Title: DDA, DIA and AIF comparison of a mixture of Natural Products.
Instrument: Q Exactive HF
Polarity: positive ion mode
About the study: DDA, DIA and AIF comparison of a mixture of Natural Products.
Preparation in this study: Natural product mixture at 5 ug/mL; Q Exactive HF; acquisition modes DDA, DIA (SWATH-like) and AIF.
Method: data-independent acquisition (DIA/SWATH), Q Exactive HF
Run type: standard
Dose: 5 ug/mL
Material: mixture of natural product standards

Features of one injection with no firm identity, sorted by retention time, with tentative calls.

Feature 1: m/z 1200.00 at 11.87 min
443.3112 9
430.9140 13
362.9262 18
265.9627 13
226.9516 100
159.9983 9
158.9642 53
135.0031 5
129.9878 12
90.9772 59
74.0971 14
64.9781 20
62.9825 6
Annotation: Likely salt cluster ion: C28H39NO26F3Na13K+. Estimated probability 0.54.

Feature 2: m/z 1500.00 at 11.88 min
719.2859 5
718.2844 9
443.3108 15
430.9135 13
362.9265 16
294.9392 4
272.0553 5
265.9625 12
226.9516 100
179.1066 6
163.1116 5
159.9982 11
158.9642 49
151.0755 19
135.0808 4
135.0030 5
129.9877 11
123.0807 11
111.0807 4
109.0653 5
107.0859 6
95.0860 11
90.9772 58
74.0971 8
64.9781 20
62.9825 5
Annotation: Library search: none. No formula scored well. Low-mass fragments fit 123.0807 C8H11O+, 107.0859 C8H11+, 95.0860 C7H11+, 74.0971 C4H12N+.

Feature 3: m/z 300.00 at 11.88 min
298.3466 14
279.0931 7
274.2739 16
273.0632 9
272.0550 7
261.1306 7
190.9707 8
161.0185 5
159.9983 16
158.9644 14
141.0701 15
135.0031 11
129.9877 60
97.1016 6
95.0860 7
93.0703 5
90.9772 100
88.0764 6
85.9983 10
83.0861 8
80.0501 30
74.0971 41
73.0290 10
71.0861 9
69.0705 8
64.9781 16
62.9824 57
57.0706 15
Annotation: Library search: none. No formula scored well. Low-mass fragments fit 97.1016 C7H13+, 95.0860 C7H11+, 93.0703 C7H9+, 88.0764 C4H10NO+, 83.0861 C6H11+, 80.0501 C5H6N+, 74.0971 C4H12N+, 73.0290 C3H5O2+, 71.0861 C5H11+, 69.0705 C5H9+.

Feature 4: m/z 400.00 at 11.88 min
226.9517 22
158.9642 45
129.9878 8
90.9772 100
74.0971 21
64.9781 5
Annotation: Likely inorganic or metal-containing ion. Estimated probability 0.80.

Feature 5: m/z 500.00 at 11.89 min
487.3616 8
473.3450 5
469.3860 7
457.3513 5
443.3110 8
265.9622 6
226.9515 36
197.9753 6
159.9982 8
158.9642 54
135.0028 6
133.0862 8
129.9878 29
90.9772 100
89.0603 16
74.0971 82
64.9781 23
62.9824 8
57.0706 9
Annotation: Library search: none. No formula scored well. Low-mass fragments fit 133.0862 C6H13O3+, 89.0603 C4H9O2+, 74.0971 C4H12N+.

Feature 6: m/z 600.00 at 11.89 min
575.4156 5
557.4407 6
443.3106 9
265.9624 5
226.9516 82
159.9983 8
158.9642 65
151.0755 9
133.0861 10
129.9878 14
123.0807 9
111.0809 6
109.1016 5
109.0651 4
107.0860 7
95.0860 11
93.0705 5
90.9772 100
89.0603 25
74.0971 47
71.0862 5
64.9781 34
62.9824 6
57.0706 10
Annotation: Likely inorganic or metal-containing ion. This scan alone may not settle the call. Estimated probability 0.78.

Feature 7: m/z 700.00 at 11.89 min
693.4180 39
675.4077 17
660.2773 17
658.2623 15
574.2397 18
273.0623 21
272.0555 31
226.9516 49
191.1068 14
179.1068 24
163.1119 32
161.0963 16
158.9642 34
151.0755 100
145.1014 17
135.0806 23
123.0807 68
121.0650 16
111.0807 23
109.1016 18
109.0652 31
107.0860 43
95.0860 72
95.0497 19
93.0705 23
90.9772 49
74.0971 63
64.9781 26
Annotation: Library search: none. No formula scored well. Low-mass fragments fit 163.1119 C11H15O+, 145.1014 C11H13+, 135.0806 C9H11O+, 123.0807 C8H11O+, 121.0650 C8H9O+, 111.0807 C7H11O+, 109.1016 C8H13+, 109.0652 C7H9O+, 107.0860 C8H11+, 95.0860 C7H11+, 95.0497 C6H7O+, 93.0705 C7H9+, 74.0971 C4H12N+.

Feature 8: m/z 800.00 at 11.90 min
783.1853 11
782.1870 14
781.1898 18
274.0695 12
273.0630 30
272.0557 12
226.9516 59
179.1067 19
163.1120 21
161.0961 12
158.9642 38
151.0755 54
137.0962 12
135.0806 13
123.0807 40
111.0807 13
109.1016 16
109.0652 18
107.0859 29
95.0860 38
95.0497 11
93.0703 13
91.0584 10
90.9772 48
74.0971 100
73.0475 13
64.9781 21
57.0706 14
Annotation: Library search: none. No formula scored well. Low-mass fragments fit 163.1120 C11H15O+, 137.0962 C9H13O+, 135.0806 C9H11O+, 123.0807 C8H11O+, 111.0807 C7H11O+, 109.1016 C8H13+, 109.0652 C7H9O+, 107.0859 C8H11+, 95.0860 C7H11+, 95.0497 C6H7O+, 93.0703 C7H9+, 74.0971 C4H12N+.

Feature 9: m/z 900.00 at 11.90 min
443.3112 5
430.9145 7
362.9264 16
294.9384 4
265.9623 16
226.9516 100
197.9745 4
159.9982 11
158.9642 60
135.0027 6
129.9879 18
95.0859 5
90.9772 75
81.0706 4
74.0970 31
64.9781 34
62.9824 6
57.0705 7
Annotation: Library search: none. No formula scored well. Low-mass fragments fit 95.0859 C7H11+, 74.0970 C4H12N+.

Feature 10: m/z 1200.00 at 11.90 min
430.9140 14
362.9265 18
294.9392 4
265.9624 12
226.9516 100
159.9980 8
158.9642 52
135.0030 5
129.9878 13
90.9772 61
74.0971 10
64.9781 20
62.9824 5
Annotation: Likely salt cluster ion: C28H39NO26F3Na13K+. Estimated probability 0.54.

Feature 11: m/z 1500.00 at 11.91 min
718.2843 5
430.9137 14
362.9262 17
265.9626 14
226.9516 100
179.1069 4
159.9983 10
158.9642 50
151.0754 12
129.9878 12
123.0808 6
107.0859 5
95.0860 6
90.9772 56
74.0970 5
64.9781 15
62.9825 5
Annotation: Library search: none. No formula scored well. Low-mass fragments fit 123.0808 C8H11O+, 95.0860 C7H11+, 74.0970 C4H12N+.

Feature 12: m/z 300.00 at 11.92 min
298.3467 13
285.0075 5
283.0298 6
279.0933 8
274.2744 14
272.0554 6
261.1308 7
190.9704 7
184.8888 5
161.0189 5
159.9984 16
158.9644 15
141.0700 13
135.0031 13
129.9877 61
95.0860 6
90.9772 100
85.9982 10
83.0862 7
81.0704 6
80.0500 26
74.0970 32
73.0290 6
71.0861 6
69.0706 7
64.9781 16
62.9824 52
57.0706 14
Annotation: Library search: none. No formula scored well. Low-mass fragments fit 95.0860 C7H11+, 81.0704 C6H9+, 80.0500 C5H6N+, 74.0970 C4H12N+, 73.0290 C3H5O2+, 71.0861 C5H11+.

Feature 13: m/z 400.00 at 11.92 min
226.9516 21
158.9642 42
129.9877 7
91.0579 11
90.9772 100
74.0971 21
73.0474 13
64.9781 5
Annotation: Likely inorganic or metal-containing ion. Estimated probability 0.80.

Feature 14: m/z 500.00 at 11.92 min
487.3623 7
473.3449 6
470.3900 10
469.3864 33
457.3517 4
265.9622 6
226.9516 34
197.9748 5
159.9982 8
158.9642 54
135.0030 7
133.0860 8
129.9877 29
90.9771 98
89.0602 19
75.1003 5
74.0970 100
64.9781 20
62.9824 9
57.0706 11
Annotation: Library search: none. No formula scored well. Low-mass fragments fit 133.0860 C6H13O3+, 89.0602 C4H9O2+, 74.0970 C4H12N+.

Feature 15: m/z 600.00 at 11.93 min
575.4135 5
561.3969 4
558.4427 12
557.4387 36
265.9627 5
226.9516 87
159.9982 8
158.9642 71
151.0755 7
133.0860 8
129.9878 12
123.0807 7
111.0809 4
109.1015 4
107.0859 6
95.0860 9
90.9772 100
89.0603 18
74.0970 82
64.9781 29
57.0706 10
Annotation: Likely inorganic or metal-containing ion. Estimated probability 0.80.

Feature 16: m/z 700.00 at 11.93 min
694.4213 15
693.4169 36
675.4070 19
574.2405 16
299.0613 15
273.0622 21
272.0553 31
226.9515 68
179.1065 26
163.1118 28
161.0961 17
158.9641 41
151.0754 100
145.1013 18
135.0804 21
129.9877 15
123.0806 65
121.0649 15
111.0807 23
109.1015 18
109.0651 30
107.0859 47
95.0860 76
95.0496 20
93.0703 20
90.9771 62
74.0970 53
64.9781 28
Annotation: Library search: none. No formula scored well. Low-mass fragments fit 163.1118 C11H15O+, 145.1013 C11H13+, 135.0804 C9H11O+, 123.0806 C8H11O+, 121.0649 C8H9O+, 111.0807 C7H11O+, 109.1015 C8H13+, 109.0651 C7H9O+, 107.0859 C8H11+, 95.0860 C7H11+, 95.0496 C6H7O+, 93.0703 C7H9+, 74.0970 C4H12N+.

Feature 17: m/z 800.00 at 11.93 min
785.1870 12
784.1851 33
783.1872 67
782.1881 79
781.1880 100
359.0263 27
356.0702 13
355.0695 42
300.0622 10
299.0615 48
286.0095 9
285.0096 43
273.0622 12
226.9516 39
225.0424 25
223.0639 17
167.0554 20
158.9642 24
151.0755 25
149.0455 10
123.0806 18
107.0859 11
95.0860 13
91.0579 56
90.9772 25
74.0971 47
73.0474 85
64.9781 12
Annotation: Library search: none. No formula scored well. Low-mass fragments fit 123.0806 C8H11O+, 107.0859 C8H11+, 95.0860 C7H11+, 74.0971 C4H12N+.

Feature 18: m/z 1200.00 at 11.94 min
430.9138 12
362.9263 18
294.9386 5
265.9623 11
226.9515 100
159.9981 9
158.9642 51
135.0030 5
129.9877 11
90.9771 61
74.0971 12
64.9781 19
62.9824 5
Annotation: Likely salt cluster ion: C28H39NO26F3Na13K+. Estimated probability 0.54.

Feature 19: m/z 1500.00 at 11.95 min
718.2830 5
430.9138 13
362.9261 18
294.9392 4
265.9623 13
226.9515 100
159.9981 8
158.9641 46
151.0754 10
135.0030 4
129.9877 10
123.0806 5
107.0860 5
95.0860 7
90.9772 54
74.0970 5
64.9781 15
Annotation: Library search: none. No formula scored well. Low-mass fragments fit 123.0806 C8H11O+, 107.0860 C8H11+, 95.0860 C7H11+.
